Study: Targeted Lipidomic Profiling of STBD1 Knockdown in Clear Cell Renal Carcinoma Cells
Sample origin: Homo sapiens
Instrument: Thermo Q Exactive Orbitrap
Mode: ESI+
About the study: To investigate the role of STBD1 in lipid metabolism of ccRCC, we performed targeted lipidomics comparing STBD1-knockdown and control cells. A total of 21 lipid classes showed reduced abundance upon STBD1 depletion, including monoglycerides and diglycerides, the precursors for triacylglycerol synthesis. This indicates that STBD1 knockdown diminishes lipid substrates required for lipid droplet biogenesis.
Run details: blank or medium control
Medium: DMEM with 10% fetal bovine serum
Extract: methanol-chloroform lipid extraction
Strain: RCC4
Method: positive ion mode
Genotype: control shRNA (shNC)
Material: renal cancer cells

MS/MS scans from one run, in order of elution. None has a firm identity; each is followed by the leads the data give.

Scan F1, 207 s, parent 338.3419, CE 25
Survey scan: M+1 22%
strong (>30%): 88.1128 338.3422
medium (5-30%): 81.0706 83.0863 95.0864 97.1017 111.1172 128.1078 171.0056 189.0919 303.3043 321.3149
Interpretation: Likely the lipid FA 22:1 amide (C22H43NO, [M+H]+). Estimated probability 0.82.
Peaks:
338.3422 = C22H44NO+ precursor
128.1078 = C7H14NO+
111.1172 = C8H15+
97.1017 = C7H13+
95.0864 = C7H11+
88.1128 = C5H14N+
83.0863 = C6H11+
81.0706 = C6H9+

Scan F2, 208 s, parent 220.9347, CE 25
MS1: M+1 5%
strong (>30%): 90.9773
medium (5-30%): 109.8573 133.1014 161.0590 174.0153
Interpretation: Reads as inorganic or metal-containing ion. Estimated probability 0.65.

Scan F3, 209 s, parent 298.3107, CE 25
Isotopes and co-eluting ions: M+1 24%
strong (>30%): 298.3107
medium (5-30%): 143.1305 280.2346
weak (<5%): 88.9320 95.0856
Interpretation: Best ion formula, uncertain: C19H40NO+.

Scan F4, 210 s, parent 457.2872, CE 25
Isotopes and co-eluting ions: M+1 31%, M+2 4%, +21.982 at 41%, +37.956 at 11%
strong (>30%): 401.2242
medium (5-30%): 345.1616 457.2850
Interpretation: Best ion formula, uncertain: C28H42O3P+. This scan alone may not settle the call.

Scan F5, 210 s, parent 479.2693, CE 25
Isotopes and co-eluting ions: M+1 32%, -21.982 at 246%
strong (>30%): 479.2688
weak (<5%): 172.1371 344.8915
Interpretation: Best ion formula, uncertain: C28H41NaO3P+. Another ion of the same compound would help confirm this.

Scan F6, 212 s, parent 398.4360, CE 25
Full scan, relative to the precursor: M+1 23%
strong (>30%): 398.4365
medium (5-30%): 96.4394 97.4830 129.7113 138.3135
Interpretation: Composition C26H56NO+; not identified further. This scan alone may not settle the call.

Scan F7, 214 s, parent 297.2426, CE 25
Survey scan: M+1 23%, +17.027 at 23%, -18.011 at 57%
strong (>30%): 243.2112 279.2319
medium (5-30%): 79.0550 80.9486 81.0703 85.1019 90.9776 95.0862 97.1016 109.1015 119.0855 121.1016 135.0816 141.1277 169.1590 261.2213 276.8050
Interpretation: Composition C18H33O3+; not identified further. Estimated probability 1.00.
Peaks:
243.2112 = C18H27+ loss of 3 H2O
169.1590 = C11H21O+
141.1277 = C9H17O+
135.0816 = C9H11O+
121.1016 = C9H13+
119.0855 = C9H11+
109.1015 = C8H13+
97.1016 = C7H13+
95.0862 = C7H11+
85.1019 = C6H13+
81.0703 = C6H9+
79.0550 = C6H7+

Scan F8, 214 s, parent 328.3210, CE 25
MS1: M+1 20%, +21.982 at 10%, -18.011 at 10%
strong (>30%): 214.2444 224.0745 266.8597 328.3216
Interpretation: Composition C20H42NO2+; not identified further. Much of the strong signal is not assigned to this ion.

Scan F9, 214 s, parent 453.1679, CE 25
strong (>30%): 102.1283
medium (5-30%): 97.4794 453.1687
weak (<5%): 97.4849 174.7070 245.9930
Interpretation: Best ion formula, uncertain: C24H30KO6+. Another ion of the same compound would help confirm this. Much of the strong signal is not assigned to this ion. The spectrum may be mixed.

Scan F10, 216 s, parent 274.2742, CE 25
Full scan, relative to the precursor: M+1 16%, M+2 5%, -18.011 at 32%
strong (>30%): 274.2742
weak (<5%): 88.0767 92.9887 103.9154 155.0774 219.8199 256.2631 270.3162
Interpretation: Composition C16H36NO2+; not identified further.

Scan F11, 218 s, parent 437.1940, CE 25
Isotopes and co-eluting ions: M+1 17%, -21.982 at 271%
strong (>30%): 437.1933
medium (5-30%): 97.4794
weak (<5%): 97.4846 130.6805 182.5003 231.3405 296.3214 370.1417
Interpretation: Best ion formula, uncertain: C24H30NaO6+. Another ion of the same compound would help confirm this.

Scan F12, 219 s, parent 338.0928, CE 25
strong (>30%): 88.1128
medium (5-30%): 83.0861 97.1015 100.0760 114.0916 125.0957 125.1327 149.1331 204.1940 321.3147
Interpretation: Fragments with one fitting formula: 125.1327 C9H17+, 114.0916 C6H12NO+, 100.0760 C5H10NO+, 97.1015 C7H13+, 88.1128 C5H14N+, 83.0861 C6H11+. No confident formula. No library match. The spectrum may be mixed.

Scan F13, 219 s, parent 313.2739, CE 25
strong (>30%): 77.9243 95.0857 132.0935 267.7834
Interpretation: Best ion formula, uncertain: C19H37O3+. The spectrum may be mixed.

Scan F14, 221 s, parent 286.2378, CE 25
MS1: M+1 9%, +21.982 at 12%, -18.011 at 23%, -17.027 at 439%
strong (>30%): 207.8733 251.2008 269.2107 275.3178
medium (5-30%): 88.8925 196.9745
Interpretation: Composition C16H32NO3+; not identified further.

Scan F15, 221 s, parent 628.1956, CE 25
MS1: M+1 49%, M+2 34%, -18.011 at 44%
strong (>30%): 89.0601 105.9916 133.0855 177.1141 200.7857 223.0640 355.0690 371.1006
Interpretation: Reads as siloxane background ion. Estimated probability 0.95.
